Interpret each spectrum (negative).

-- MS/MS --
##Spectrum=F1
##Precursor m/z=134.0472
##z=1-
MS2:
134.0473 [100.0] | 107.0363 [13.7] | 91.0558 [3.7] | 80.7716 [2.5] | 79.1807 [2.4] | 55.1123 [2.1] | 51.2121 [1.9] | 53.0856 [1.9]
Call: Ion formula C5H4N5-; adduct and structure open. RT = 206 s Collision energy 40.

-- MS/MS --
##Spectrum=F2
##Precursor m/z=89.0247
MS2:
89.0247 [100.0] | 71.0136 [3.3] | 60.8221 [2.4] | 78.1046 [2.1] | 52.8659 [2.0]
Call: Ion formula C3H5O3-; adduct and structure open. This scan alone may not settle the call. RT = 211 s Collision energy 40.

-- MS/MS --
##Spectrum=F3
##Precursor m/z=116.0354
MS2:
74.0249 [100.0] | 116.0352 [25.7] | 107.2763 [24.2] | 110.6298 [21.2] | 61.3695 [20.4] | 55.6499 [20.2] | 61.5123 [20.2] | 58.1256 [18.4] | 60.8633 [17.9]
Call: Ion formula C4H6NO3-; adduct and structure open. This scan alone may not settle the call. The spectrum may be mixed. RT = 208 s Collision energy 40.

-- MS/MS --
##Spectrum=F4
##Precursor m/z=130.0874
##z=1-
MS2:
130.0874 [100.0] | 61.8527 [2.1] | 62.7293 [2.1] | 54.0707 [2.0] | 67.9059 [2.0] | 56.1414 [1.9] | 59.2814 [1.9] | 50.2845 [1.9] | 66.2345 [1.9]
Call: Ion formula C6H12NO2-; adduct and structure open. This scan alone may not settle the call. RT = 211 s Collision energy 40.

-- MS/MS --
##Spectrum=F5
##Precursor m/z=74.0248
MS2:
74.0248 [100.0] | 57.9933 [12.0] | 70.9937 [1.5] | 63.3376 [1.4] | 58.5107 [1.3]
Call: C2H4NO2-; most likely C2H5NO2 as [M-H]-. No structure assigned. This scan alone may not settle the call. Confidence 0.73. RT = 216 s Collision energy 40.
Possible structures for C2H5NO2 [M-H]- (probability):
  Acetohydroxamic acid, CC(=O)NO 39%
  Glycine, NCC(=O)O 9%
  1-(hydroxyamino)ethenol, C=C(O)NO 4%
  something else 48%
Annotated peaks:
  m/z 74.0248 precursor
  m/z 57.9933 CNO2- loss of CH4

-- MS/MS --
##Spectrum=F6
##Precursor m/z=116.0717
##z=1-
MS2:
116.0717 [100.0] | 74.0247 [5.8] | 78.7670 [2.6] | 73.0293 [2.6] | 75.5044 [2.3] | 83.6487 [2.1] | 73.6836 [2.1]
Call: Ion formula C5H10NO2-; adduct and structure open. RT = 213 s Collision energy 40.

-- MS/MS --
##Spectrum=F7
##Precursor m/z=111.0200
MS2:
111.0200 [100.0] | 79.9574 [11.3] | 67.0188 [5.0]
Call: Ion formula C4H3N2O2-; adduct and structure open. RT = 228 s Collision energy 40.

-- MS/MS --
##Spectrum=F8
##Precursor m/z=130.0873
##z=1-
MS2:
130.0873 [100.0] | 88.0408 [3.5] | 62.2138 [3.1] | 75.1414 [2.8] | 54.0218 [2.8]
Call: Ion formula C6H12NO2-; adduct and structure open. This scan alone may not settle the call. RT = 223 s Collision energy 40.

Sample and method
Species: Mus musculus
Mass spectrometer: Thermo Q Exactive Orbitrap
Sample: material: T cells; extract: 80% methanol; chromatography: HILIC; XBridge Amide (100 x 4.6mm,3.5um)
